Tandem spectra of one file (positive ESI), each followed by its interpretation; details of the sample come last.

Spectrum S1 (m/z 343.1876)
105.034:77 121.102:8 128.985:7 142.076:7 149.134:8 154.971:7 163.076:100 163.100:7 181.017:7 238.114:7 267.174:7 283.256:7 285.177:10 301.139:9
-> Tentative composition C14H32O7P+. This spectrum alone may not be enough to confirm it. Estimated probability 0.64. RT 7.0 min.
Chance of each structure for C14H31O7P [M+H]+: bis(2-butoxyethyl) 2-hydroxyethyl phosphate, CCCCOCCOP(=O)(OCCO)OCCOCCCC 12%; other 88%
Annotated peaks: 301.139 = C11H26O7P+ loss of C3H6; 163.076 = C10H11O2+; 154.971 = C2H4O6P+; 121.102 = C9H13+; 105.034 = C7H5O+

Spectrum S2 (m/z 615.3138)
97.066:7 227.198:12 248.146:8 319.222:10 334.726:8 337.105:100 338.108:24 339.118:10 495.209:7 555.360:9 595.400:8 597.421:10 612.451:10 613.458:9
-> Tentative composition C32H48NaO10+. Estimated probability 0.58. RT 6.3 min.
Annotated peaks: 339.118 = C18H20NaO5+; 227.198 = C14H27O2+; 97.066 = C6H9O+

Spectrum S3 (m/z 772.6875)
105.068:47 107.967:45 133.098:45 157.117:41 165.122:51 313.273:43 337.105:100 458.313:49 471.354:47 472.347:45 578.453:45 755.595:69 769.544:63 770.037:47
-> Tentative composition C49H90NO5+. RT 8.5 min.

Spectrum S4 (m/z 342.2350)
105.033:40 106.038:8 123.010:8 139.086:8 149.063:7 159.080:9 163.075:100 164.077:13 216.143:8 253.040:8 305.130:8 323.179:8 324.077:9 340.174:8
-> Tentative composition C17H32N3O4+. A better scan would help confirm this. Estimated probability 0.70. RT 2.4 min.
Chance of each structure for C17H31N3O4 [M+H]+: diprotin A, CCC(C)C(N)C(=O)N1CCCC1C(=O)NC(C(=O)O)C(C)CC 22%; CCC(C)C(N)C(=O)N1CCC(C(=O)NC(C(=O)O)C(C)C)CC1 4%; other 74%
Annotated peaks: 163.075 = C10H11O2+; 159.080 = C11H11O+; 139.086 = C7H11N2O+; 105.033 = C7H5O+

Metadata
Species: Homo sapiens
Instrument: maXis
Study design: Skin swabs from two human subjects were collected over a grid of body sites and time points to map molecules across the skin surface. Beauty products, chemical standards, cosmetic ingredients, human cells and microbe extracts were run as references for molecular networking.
Material: skin swab
Data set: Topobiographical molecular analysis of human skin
